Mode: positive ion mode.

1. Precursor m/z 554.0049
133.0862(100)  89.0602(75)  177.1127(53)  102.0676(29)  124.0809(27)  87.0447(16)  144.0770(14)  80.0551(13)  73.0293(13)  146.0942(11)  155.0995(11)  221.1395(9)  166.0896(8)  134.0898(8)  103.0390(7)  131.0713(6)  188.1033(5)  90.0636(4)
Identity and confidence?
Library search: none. Formula: undetermined. Small ions: 103.0390 C4H7O3+, 89.0602 C4H9O2+, 87.0447 C4H7O2+, 73.0293 C3H5O2+. Possible markers: 89.0602 (polyethylene glycol unit). Observed at 4.4 min.

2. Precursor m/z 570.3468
133.0856(100)  89.0599(77)(C4H9O2+)  177.1116(47)(C8H17O4+)  124.0808(33)  102.0676(29)  80.0546(15)  87.0444(14)(C4H7O2+)  146.0939(14)  155.0986(13)  144.0766(13)  221.1383(11)(C10H21O5+)  73.0284(10)(C3H5O2+)  166.0896(10)  131.0703(7)(C6H11O3+)  134.0890(6)  103.0387(6)(C4H7O3+)  178.1149(5)  188.1025(5)
Best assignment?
Ion formula probably C26H52NO12+. This ion alone may not settle the call. (p = 0.62). Observed at 4.4 min.

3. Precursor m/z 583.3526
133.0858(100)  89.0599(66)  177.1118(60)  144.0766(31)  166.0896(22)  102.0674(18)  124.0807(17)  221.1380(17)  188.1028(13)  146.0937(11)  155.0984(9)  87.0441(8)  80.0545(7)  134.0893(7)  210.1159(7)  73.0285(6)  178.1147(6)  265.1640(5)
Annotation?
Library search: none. Formula: undetermined. Small ions: 89.0599 C4H9O2+, 87.0441 C4H7O2+, 73.0285 C3H5O2+. Possible markers: 89.0599 (polyethylene glycol unit). Observed at 4.4 min.

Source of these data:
Organism: Homo sapiens
Acquired on: maXis
Preparation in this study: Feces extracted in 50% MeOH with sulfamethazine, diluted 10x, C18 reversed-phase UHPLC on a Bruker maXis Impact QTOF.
Study design: Fecal samples from people with HIV who use opioids and methamphetamine were profiled by untargeted metabolomics. Each sample was run with and without a buffer, alongside blanks and standard mixes. The design mainly compares the two preparations.
Extract: 50% methanol
Treatment: with buffer
Method: C18 RP-UHPLC, Bruker maXis Impact
Clinical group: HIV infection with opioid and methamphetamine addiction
Material: feces
Title: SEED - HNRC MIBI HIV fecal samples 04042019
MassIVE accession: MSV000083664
